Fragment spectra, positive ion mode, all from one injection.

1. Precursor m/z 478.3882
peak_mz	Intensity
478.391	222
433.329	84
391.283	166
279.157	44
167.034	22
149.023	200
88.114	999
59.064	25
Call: Best ion formula, uncertain: C29H52NO4+. Confidence 0.83. RT = 5.0 min.
Annotated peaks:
  478.391: C29H52NO4+ (precursor)
  433.329: C27H45O4+ (loss of C2H7N)
  391.283: C24H39O4+ (loss of C5H13N)
  149.023: C8H5O3+
  88.114: C5H14N+

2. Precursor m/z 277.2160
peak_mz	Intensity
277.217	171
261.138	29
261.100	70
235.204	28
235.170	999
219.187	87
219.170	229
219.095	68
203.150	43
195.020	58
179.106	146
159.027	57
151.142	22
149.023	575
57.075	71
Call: Likely formula C18H28O2 ([M+H]+, ion C18H29O2+). A better scan would help confirm this. Confidence 0.81. RT = 5.3 min.
Annotated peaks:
  277.217: C18H29O2+ (precursor)
  235.170: C15H23O2+ (loss of C3H6)
  179.106: C11H15O2+ (loss of C7H14)

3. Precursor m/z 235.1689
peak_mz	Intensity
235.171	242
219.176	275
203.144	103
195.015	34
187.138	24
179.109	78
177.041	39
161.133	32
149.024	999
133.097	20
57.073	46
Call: Likely formula C15H22O2 ([M+H]+, ion C15H23O2+). Some main peaks are unassigned, so the spectrum may be mixed. RT = 5.3 min

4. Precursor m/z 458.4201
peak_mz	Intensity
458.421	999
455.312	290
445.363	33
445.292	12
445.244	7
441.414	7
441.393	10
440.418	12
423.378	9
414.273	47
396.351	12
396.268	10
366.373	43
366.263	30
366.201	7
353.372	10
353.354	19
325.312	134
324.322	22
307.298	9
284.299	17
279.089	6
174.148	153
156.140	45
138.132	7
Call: The ion is C27H56NO4+. A better scan would help confirm this. RT = 5.0 min

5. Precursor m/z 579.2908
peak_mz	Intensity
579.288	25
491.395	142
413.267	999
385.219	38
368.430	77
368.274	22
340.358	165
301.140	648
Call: Best ion formula, uncertain: C32H44NaO8+. A better scan would help confirm this. Confidence 0.87. RT = 5.1 min.
Annotated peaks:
  579.288: C32H44NaO8+ (precursor)
  301.140: C16H22NaO4+

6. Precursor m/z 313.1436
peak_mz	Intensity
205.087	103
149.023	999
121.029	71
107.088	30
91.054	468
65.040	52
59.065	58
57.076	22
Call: [M+H]+ of C19H20O4; probably Benzyl butyl phthalate, CCCCOC(=O)c1ccccc1C(=O)OCc1ccccc1 or a near isomer. Likely class: Benzene and substituted derivatives. Confidence 0.81. RT = 5.3 min.
Possible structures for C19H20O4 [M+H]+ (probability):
  Benzyl butyl phthalate, CCCCOC(=O)c1ccccc1C(=O)OCc1ccccc1 0.45
  none of these 0.55
Annotated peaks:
  205.087: C12H13O3+ (loss of C7H8O)
  149.023: C8H5O3+ (loss of C11H16O)
  121.029: C7H5O2+ (loss of C12H16O2)
  91.054: C7H7+
  65.040: C5H5+

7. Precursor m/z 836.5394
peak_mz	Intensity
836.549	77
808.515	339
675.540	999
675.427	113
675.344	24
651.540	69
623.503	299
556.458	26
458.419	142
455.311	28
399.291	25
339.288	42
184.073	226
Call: Best ion formula, uncertain: C46H79NO10P+. Confidence 0.51. RT = 5.1 min.
Annotated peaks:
  836.549: C46H79NO10P+ (precursor)
  808.515: C44H75NO10P+ (loss of C2H4)
  675.427: C35H64O10P+ (loss of C11H15N)
  458.419: C27H56NO4+
  339.288: C21H39O3+
  184.073: C5H15NO4P+

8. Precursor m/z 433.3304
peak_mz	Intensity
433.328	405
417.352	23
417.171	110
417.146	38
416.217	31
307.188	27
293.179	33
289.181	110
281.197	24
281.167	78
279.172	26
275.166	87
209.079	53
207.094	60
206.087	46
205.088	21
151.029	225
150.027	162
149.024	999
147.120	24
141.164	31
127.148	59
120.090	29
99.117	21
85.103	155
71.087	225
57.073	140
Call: Likely formula C27H44O4 ([M+H]+, ion C27H45O4+). Confidence 0.84. RT = 5.1 min.
Annotated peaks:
  433.328: C27H45O4+ (precursor)
  289.181: C18H25O3+ (loss of C9H20O)
  275.166: C17H23O3+ (loss of C10H22O)
  149.024: C8H5O3+
  127.148: C9H19+
  71.087: C5H11+

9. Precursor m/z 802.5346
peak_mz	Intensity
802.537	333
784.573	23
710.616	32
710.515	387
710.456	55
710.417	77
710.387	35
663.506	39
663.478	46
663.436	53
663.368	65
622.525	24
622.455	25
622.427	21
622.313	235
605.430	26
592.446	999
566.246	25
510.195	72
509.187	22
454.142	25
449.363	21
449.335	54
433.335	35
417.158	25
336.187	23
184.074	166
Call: Probably PC 38:8, C46H76NO8P, as [M+H]+. A better scan would help confirm this. Confidence 0.84. RT = 5.1 min.
Annotated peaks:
  802.537: C46H77NO8P+ (precursor)
  710.515: C40H73NO7P+ (loss of C6H4O)
  663.478: C39H68O6P+ (loss of C7H9NO2)
  663.436: C38H64O7P+ (loss of C8H13NO)
  184.074: C5H15NO4P+

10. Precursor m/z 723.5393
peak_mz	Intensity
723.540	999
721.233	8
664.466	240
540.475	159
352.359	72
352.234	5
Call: A weak lead: SM 34:2;O2, C39H77N2O6P, [M+Na]+. Confidence 0.55. RT = 5.2 min.
Annotated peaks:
  723.540: C39H77N2NaO6P+ (precursor)
  664.466: C36H68NNaO6P+ (loss of C3H9N)
  352.359: C23H46NO+

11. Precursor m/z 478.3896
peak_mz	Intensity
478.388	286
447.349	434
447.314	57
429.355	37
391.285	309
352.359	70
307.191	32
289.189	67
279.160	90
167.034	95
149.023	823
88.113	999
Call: Best ion formula, uncertain: C29H52NO4+. Confidence 0.83. RT = 5.4 min.
Annotated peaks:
  478.388: C29H52NO4+ (precursor)
  447.349: C28H47O4+ (loss of CH5N)
  391.285: C24H39O4+ (loss of C5H13N)
  352.359: C23H46NO+ (loss of C6H6O3)
  279.160: C16H23O4+ (loss of C13H29N)
  167.034: C8H7O4+
  149.023: C8H5O3+
  88.113: C5H14N+

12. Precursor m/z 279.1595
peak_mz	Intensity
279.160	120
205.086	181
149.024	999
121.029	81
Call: Tentatively Dibutyl phthalate, CCCCOC(=O)c1ccccc1C(=O)OCCCC or a related isomer (C16H22O4, [M+H]+). Likely class: Benzene and substituted derivatives. Confidence 0.52. RT = 5.0 min.
Possible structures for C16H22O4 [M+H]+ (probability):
  Octyl hydrogen phthalate, CCCCCCCCOC(=O)c1ccccc1C(=O)O 0.30
  Dibutyl phthalate, CCCCOC(=O)c1ccccc1C(=O)OCCCC 0.13
  Diisobutyl phthalate, CC(C)COC(=O)c1ccccc1C(=O)OCC(C)C 0.05
  Butyl isobutyl phthalate, CCCCOC(=O)c1ccccc1C(=O)OCC(C)C 0.04
  none of these 0.48
Annotated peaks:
  279.160: C16H23O4+ (precursor)
  205.086: C12H13O3+ (loss of C4H10O)
  149.024: C8H5O3+ (loss of C8H18O)
  121.029: C7H5O2+ (loss of C9H18O2)

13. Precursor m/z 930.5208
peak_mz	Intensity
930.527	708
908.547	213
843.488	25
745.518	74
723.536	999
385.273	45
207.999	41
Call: A weak lead: PS 46:12, C52H78NO10P, [M+Na]+. Another ion of the same compound would help confirm this. Confidence 0.58. RT = 5.1 min.
Annotated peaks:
  930.527: C52H78NNaO10P+ (precursor)
  207.999: C3H8NNaO6P+

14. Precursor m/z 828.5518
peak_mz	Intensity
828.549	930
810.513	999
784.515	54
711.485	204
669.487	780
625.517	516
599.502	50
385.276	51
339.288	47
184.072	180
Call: Best ion formula, uncertain: C48H79NO8P+. RT = 5.4 min

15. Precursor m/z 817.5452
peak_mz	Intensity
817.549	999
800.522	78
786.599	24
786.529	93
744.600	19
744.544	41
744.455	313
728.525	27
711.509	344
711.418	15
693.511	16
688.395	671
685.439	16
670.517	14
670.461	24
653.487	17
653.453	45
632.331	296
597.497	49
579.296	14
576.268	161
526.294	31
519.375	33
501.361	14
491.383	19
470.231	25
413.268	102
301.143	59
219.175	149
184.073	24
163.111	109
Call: Best ion formula, uncertain: C48H73N4O7+. A better scan would help confirm this. Confidence 0.71. RT = 5.1 min.
Annotated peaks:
  817.549: C48H73N4O7+ (precursor)
  800.522: C48H70N3O7+ (loss of NH3)
  744.455: C44H62N3O7+ (loss of C4H11N)
  688.395: C40H54N3O7+ (loss of C8H19N)
  632.331: C36H46N3O7+ (loss of C12H27N)
  576.268: C32H38N3O7+
  219.175: C15H23O+

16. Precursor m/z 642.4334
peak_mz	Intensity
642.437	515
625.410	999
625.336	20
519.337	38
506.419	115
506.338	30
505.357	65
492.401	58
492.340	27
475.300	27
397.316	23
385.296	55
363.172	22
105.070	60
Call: Best ion formula, uncertain: C38H60NO7+. Confidence 0.51. RT = 4.9 min.
Possible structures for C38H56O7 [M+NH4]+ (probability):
  CCCCCCCCCCCCCCCC(=O)OCC(O)C1OC(c2ccc(C)cc2)OC2COC(c3ccc(C)cc3)OC21 (in silico) 0.10
  none of these 0.90
Annotated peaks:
  642.437: C38H60NO7+ (precursor)
  625.410: C38H57O7+ (loss of NH3)
  385.296: C22H41O5+
  105.070: C8H9+

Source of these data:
Species: Mus musculus
Time: 1 year old
Sex: male
Material: retinal tissue
Method: QTOF positive mode
Data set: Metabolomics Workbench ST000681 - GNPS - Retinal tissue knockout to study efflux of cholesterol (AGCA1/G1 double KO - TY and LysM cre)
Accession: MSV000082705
